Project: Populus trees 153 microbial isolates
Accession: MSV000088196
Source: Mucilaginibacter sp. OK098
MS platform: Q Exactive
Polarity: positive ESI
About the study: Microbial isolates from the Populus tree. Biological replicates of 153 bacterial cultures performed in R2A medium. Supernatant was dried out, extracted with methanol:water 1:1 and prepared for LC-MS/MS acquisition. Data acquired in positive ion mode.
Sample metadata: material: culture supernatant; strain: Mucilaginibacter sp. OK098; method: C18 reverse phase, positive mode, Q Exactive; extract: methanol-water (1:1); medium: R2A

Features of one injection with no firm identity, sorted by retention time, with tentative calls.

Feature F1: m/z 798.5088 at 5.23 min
Minor, ≤ 8 % at m/z 156.1749 [C10H22N+] 200.1031 [C8H14N3O3+] 317.1826 544.3096 680.4375 698.4461 [C36H61N5NaO7+] 770.5136 [C39H69N7NaO7+ (loss of CO)].
Moderate, 8–33 % at m/z 297.2543 [C17H33N2O2+] 345.1779 355.2710 454.3394 781.4933.
Major, > 33 % at m/z 780.4991 [C40H67N7NaO7+ (loss of H2O)] 798.5093 [C40H69N7NaO8+ precursor].
Interpretation: Best ion formula, uncertain: C40H69N7NaO8+.

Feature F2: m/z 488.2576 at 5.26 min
Moderate, 8–33 % at m/z 144.0810 [C10H10N+] 278.1909 288.1346 [C15H18N3O3+] 352.1331 [C16H22N3O4S+] 407.2336 [C25H31N2O3+ (loss of CH7NOS)] 425.2635 442.2520 [C25H36N3O2S+ (loss of CH2O2)] 488.2586 [C26H38N3O4S+ precursor].
Major, > 33 % at m/z 130.0654 [C9H8N+] 243.0769 [C13H11N2O3+] 252.1750 266.1907 324.1964 424.2604 [C25H34N3O3+ (loss of CH4OS)].
Interpretation: Best ion formula, uncertain: C26H38N3O4S+.

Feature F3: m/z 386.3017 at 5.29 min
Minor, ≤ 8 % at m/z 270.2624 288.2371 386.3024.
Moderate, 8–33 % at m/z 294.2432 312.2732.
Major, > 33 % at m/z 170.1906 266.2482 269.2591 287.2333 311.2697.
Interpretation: Precursor loses C2H5NO2 to 311.2697. Fragments with one fitting formula: 170.1906 C11H24N+. Ranked ion formulas (unconfirmed): C20H40N3O4+ 0.45.

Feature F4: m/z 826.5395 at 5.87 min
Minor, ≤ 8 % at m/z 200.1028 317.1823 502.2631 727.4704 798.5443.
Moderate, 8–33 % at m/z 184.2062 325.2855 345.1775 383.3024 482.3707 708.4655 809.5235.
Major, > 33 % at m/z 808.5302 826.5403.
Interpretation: Precursor loses H2O to 808.5302, CO to 798.5443.

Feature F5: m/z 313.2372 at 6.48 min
Moderate, 8–33 % at m/z 121.1012 [C9H13+] 123.1169 [C9H15+] 137.0963 [C9H13O+] 151.1118 [C10H15O+] 239.2011 [C15H27O2+ (loss of C3H6O2)].
Major, > 33 % at m/z 109.1013 [C8H13+] 111.1168 [C8H15+] 133.1012 [C10H13+] 147.1170 [C11H15+] 165.1277 [C11H17O+] 203.1795 [C15H23+] 221.1900 [C15H25O+ (loss of C3H8O3)] 268.2637 313.2375 [C18H33O4+ precursor].
Interpretation: Best ion formula, uncertain: C18H33O4+.

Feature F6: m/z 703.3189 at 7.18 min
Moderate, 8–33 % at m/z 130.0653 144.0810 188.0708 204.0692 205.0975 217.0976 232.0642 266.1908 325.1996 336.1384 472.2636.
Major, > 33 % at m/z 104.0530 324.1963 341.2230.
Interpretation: Fragments with one fitting formula: 144.0810 C10H10N+, 130.0653 C9H8N+. Possible markers: 130.0653 (indole methylene).

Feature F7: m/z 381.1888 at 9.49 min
Moderate, 8–33 % at m/z 121.0627 [C6H10NaO+] 123.0418 [C5H8NaO2+] 137.0574 [C6H10NaO2+] 177.0889 [C9H14NaO2+] 179.1044 [C9H16NaO2+] 181.0836 [C8H14NaO3+] 193.0839 [C9H14NaO3+] 195.0994 [C9H16NaO3+] 223.0946 [C10H16NaO4+] 267.1206 [C12H20NaO5+] 339.1415 [C15H24NaO7+ (loss of C3H6)] 341.1579 [C15H26NaO7+ (loss of C3H4)].
Major, > 33 % at m/z 209.0787 [C9H14NaO4+] 381.1891 [C18H30NaO7+ precursor].
Interpretation: Likely formula C18H30O7 ([M+Na]+, ion C18H30NaO7+).

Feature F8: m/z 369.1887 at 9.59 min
Moderate, 8–33 % at m/z 137.0574 [C6H10NaO2+] 177.0889 [C9H14NaO2+] 179.1046 [C9H16NaO2+] 181.0835 [C8H14NaO3+] 183.0629 [C7H12NaO4+] 195.0997 [C9H16NaO3+] 197.0785 [C8H14NaO4+] 223.0945 [C10H16NaO4+] 295.1525 [C14H24NaO5+ (loss of C3H6O2)] 329.1574 [C14H26NaO7+ (loss of C3H4)].
Major, > 33 % at m/z 123.0418 [C5H8NaO2+] 209.0786 [C9H14NaO4+] 237.1098 [C11H18NaO4+] 369.1889 [C17H30NaO7+ precursor].
Interpretation: Likely formula C17H30O7 ([M+Na]+, ion C17H30NaO7+).
